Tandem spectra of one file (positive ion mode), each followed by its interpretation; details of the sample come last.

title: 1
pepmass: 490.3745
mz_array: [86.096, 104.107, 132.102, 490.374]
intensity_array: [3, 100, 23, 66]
ion: [null, "C5H14NO+", "C6H14NO2+", "C26H52NO7+ precursor"]
Interpretation: Likely LDGCC 16:0, CCCCCCCCCCCCCCCC(=O)OCC(O)COC(OCC[N+](C)(C)C)C(=O)[O-] or a close isomer (C26H51NO7, [M+H]+). (p = 0.84). Retention 12.9 min.
Structure candidates for C26H51NO7 [M+H]+, most likely first: LDGCC 16:0, CCCCCCCCCCCCCCCC(=O)OCC(O)COC(OCC[N+](C)(C)C)C(=O)[O-]: 84%; something else: 16%

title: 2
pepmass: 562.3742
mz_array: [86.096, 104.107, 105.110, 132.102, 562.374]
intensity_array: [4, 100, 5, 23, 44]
ion: ["C5H12N+", "C5H14NO+", null, "C6H14NO2+", "C32H52NO7+ precursor"]
Interpretation: Tentatively LDGCC 22:6, CCC=CCC=CCC=CCC=CCC=CCC=CCCC(=O)OCC(O)COC(OCC[N+](C)(C)C)C(=O)[O-] or a related isomer (C32H51NO7, [M+H]+). Likely class: Glycerolipids. (p = 0.67). Retention 12.8 min.
Structure candidates for C32H51NO7 [M+H]+, most likely first: LDGCC 22:6, CCC=CCC=CCC=CCC=CCC=CCC=CCCC(=O)OCC(O)COC(OCC[N+](C)(C)C)C(=O)[O-]: 67%; CCC=CCC=CCC=CCC=CCC=CCC=CCCC(=O)OC(CO)COC(OCC[N+](C)(C)C)C(=O)[O-] (in silico): 3%; something else: 30%

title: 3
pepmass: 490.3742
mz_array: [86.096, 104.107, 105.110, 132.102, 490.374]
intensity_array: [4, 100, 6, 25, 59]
ion: ["C5H12N+", "C5H14NO+", null, "C6H14NO2+", "C26H52NO7+ precursor"]
Interpretation: Likely LDGCC 16:0, CCCCCCCCCCCCCCCC(=O)OCC(O)COC(OCC[N+](C)(C)C)C(=O)[O-] or a close isomer (C26H51NO7, [M+H]+). (p = 0.84). Retention 13.5 min.
Structure candidates for C26H51NO7 [M+H]+, most likely first: LDGCC 16:0, CCCCCCCCCCCCCCCC(=O)OCC(O)COC(OCC[N+](C)(C)C)C(=O)[O-]: 84%; something else: 16%

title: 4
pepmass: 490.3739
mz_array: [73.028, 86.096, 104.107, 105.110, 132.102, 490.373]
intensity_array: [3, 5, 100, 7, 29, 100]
ion: [null, "C5H12N+", "C5H14NO+", null, "C6H14NO2+", "C26H52NO7+ precursor"]
Interpretation: Likely LDGCC 16:0, CCCCCCCCCCCCCCCC(=O)OCC(O)COC(OCC[N+](C)(C)C)C(=O)[O-] or a close isomer (C26H51NO7, [M+H]+). (p = 0.84). Retention 13.2 min.
Structure candidates for C26H51NO7 [M+H]+, most likely first: LDGCC 16:0, CCCCCCCCCCCCCCCC(=O)OCC(O)COC(OCC[N+](C)(C)C)C(=O)[O-]: 84%; something else: 16%

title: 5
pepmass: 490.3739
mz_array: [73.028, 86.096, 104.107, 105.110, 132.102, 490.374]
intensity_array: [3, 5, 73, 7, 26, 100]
ion: ["C3H5O2+", "C5H12N+", "C5H14NO+", null, "C6H14NO2+", "C26H52NO7+ precursor"]
Interpretation: Likely LDGCC 16:0, CCCCCCCCCCCCCCCC(=O)OCC(O)COC(OCC[N+](C)(C)C)C(=O)[O-] or a close isomer (C26H51NO7, [M+H]+). (p = 0.83). Retention 13.2 min.
Structure candidates for C26H51NO7 [M+H]+, most likely first: LDGCC 16:0, CCCCCCCCCCCCCCCC(=O)OCC(O)COC(OCC[N+](C)(C)C)C(=O)[O-]: 83%; something else: 17%

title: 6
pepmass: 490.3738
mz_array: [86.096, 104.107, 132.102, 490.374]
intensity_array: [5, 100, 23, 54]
ion: ["C5H12N+", "C5H14NO+", "C6H14NO2+", "C26H52NO7+ precursor"]
Interpretation: Likely LDGCC 16:0, CCCCCCCCCCCCCCCC(=O)OCC(O)COC(OCC[N+](C)(C)C)C(=O)[O-] or a close isomer (C26H51NO7, [M+H]+). (p = 0.84). Retention 13.5 min.
Structure candidates for C26H51NO7 [M+H]+, most likely first: LDGCC 16:0, CCCCCCCCCCCCCCCC(=O)OCC(O)COC(OCC[N+](C)(C)C)C(=O)[O-]: 84%; something else: 16%

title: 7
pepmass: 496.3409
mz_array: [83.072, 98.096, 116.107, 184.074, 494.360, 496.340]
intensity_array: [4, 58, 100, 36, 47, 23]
ion: [null, "C6H12N+", "C6H14NO+", "C5H15NO4P+", null, "C24H51NO7P+ precursor"]
Interpretation: Ion formula C24H51NO7P+; adduct and structure open. Likely class: Glycerophospholipids. This scan alone may not settle the call. (p = 0.92). Retention 13.0 min.

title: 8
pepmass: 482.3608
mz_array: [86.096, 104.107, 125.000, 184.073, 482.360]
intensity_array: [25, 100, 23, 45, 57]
ion: ["C5H12N+", "C5H14NO+", "C2H6O4P+", "C5H15NO4P+", "C24H53NO6P+ precursor"]
Interpretation: Probably LPC O-16:0, C24H52NO6P, as [M+H]+. (p = 0.84). Retention 12.9 min.

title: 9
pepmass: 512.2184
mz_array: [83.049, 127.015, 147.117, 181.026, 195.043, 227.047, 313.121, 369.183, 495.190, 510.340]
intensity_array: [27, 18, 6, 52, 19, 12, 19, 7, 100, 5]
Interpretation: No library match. Candidate ion formulas, none certain: C25H35N3NaO5S+ 0.12. Mass differences fit NH3 to 495.190. Small ions: 147.117 C11H15+. Retention 11.6 min.

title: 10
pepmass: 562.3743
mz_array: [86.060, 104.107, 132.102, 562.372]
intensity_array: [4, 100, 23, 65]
ion: ["C4H8NO+", "C5H14NO+", "C6H14NO2+", "C32H52NO7+ precursor"]
Interpretation: Tentatively LDGCC 22:6, CCC=CCC=CCC=CCC=CCC=CCC=CCCC(=O)OCC(O)COC(OCC[N+](C)(C)C)C(=O)[O-] or a related isomer (C32H51NO7, [M+H]+). (p = 0.68). Retention 12.6 min.

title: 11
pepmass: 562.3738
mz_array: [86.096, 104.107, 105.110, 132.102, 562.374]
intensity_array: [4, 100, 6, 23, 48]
ion: [null, "C5H14NO+", null, "C6H14NO2+", "C32H52NO7+ precursor"]
Interpretation: Tentatively LDGCC 22:6, CCC=CCC=CCC=CCC=CCC=CCC=CCCC(=O)OCC(O)COC(OCC[N+](C)(C)C)C(=O)[O-] or a related isomer (C32H51NO7, [M+H]+). Likely class: Glycerolipids. (p = 0.66). Retention 12.8 min.
Structure candidates for C32H51NO7 [M+H]+, most likely first: LDGCC 22:6, CCC=CCC=CCC=CCC=CCC=CCC=CCCC(=O)OCC(O)COC(OCC[N+](C)(C)C)C(=O)[O-]: 66%; CCC=CCC=CCC=CCC=CCC=CCC=CCCC(=O)OC(CO)COC(OCC[N+](C)(C)C)C(=O)[O-] (in silico): 3%; something else: 31%

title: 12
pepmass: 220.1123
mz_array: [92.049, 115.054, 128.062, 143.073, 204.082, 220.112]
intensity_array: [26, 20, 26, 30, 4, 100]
ion: ["C6H6N+", "C9H7+", "C10H8+•", "C10H9N+•", null, "C16H14N+ precursor"]
Interpretation: Likely N-phenyl-2H-naphthalen-1-imine, C1=Cc2ccccc2C(=Nc2ccccc2)C1 (C16H13N, [M+H]+). (p = 0.72). Retention 12.9 min.
Structure candidates for C16H13N [M+H]+, most likely first: N-phenyl-2H-naphthalen-1-imine, C1=Cc2ccccc2C(=Nc2ccccc2)C1: 72%; N-phenyl-1H-naphthalen-2-imine, C1=Cc2ccccc2CC1=Nc1ccccc1: 6%; something else: 22%

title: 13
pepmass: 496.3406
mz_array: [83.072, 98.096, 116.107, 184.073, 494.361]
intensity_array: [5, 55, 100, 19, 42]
ion: [null, "C6H12N+", "C6H14NO+", "C5H15NO4P+", null]
Interpretation: Ion formula C24H51NO7P+; adduct and structure open. Likely class: Glycerophospholipids. This scan alone may not settle the call. (p = 0.91). Retention 13.0 min.

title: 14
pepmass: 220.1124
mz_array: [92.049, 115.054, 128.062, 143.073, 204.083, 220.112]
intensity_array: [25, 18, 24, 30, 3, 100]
ion: ["C6H6N+", "C9H7+", "C10H8+•", "C10H9N+•", null, "C16H14N+ precursor"]
Interpretation: Likely N-phenyl-2H-naphthalen-1-imine, C1=Cc2ccccc2C(=Nc2ccccc2)C1 (C16H13N, [M+H]+). Likely class: Naphthalenes. (p = 0.72). Retention 12.9 min.
Structure candidates for C16H13N [M+H]+, most likely first: N-phenyl-2H-naphthalen-1-imine, C1=Cc2ccccc2C(=Nc2ccccc2)C1: 72%; N-phenyl-1H-naphthalen-2-imine, C1=Cc2ccccc2CC1=Nc1ccccc1: 6%; something else: 22%

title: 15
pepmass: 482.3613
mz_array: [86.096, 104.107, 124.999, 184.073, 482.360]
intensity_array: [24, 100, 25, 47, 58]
ion: ["C5H12N+", "C5H14NO+", "C2H6O4P+", "C5H15NO4P+", "C24H53NO6P+ precursor"]
Interpretation: Probably LPC O-16:0, C24H52NO6P, as [M+H]+. (p = 0.84). Retention 13.2 min.

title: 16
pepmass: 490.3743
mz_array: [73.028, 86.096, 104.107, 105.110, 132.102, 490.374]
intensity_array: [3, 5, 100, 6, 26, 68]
ion: [null, "C5H12N+", "C5H14NO+", null, "C6H14NO2+", "C26H52NO7+ precursor"]
Interpretation: Likely LDGCC 16:0, CCCCCCCCCCCCCCCC(=O)OCC(O)COC(OCC[N+](C)(C)C)C(=O)[O-] or a close isomer (C26H51NO7, [M+H]+). (p = 0.84). Retention 13.4 min.
Structure candidates for C26H51NO7 [M+H]+, most likely first: LDGCC 16:0, CCCCCCCCCCCCCCCC(=O)OCC(O)COC(OCC[N+](C)(C)C)C(=O)[O-]: 84%; something else: 16%

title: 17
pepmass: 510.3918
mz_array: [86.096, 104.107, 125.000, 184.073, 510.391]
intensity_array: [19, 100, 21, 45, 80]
ion: ["C5H12N+", "C5H14NO+", "C2H6O4P+", "C5H15NO4P+", "C26H57NO6P+ precursor"]
Interpretation: Probably LPC O-18:0, C26H56NO6P, as [M+H]+. (p = 0.77). Retention 14.2 min.

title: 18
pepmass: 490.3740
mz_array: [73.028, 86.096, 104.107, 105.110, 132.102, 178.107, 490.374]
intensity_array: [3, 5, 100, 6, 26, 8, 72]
ion: [null, "C5H12N+", "C5H14NO+", null, "C6H14NO2+", "C7H16NO4+", "C26H52NO7+ precursor"]
Interpretation: Likely LDGCC 16:0, CCCCCCCCCCCCCCCC(=O)OCC(O)COC(OCC[N+](C)(C)C)C(=O)[O-] or a close isomer (C26H51NO7, [M+H]+). (p = 0.83). Retention 13.0 min.
Structure candidates for C26H51NO7 [M+H]+, most likely first: LDGCC 16:0, CCCCCCCCCCCCCCCC(=O)OCC(O)COC(OCC[N+](C)(C)C)C(=O)[O-]: 83%; something else: 17%

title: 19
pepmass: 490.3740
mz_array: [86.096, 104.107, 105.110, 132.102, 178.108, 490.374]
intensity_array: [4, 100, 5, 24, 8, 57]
ion: ["C5H12N+", "C5H14NO+", null, "C6H14NO2+", "C7H16NO4+", "C26H52NO7+ precursor"]
Interpretation: Likely LDGCC 16:0, CCCCCCCCCCCCCCCC(=O)OCC(O)COC(OCC[N+](C)(C)C)C(=O)[O-] or a close isomer (C26H51NO7, [M+H]+). (p = 0.84). Retention 13.0 min.
Structure candidates for C26H51NO7 [M+H]+, most likely first: LDGCC 16:0, CCCCCCCCCCCCCCCC(=O)OCC(O)COC(OCC[N+](C)(C)C)C(=O)[O-]: 84%; something else: 16%

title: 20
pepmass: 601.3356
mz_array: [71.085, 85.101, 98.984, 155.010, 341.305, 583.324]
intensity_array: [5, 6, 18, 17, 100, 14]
ion: ["C5H11+", "C6H13+", "H4O4P+", "C3H8O5P+", "C21H41O3+", "C27H52O11P+ (H2O lost)"]
Interpretation: Probably LPI 18:0, C27H53O12P, as [M+H]+. (p = 0.85). Retention 13.3 min.

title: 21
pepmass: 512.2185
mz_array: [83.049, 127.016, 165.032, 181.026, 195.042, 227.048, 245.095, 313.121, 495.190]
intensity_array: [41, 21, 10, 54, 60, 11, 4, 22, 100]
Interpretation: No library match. Candidate ion formulas, none certain: C21H40NO9P2+ 0.67. Assuming C21H40NO9P2+: assigned ions: 495.190 C21H37O9P2+, 313.121 C15H22O5P+, 245.095 C18H13O+, 195.042 C6H12O5P+, 181.026 C5H10O5P+, 165.032 C5H10O4P+, 127.016 C2H8O4P+, 83.049 C5H7O+. Mass differences fit NH3 to 495.190. Retention 11.4 min.

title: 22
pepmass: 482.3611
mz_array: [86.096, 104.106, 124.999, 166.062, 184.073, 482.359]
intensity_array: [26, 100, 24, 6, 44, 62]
ion: ["C5H12N+", "C5H14NO+", "C2H6O4P+", "C5H13NO3P+", "C5H15NO4P+", "C24H53NO6P+ precursor"]
Interpretation: Probably LPC O-16:0, C24H52NO6P, as [M+H]+. (p = 0.84). Retention 13.1 min.

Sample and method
Species: Montastraea cavernosa
Instrument: impact II
Preparation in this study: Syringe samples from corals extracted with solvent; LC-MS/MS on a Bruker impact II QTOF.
Run details: health: apparently healthy; material: coral syringe sample
Study: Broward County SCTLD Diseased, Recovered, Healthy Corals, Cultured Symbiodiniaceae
Keywords: Stony Coral Tissue Loss Disease, Montastraea cavernosa, Cultured Symbiodiniaceae, Field Corals, Corals, Broward County
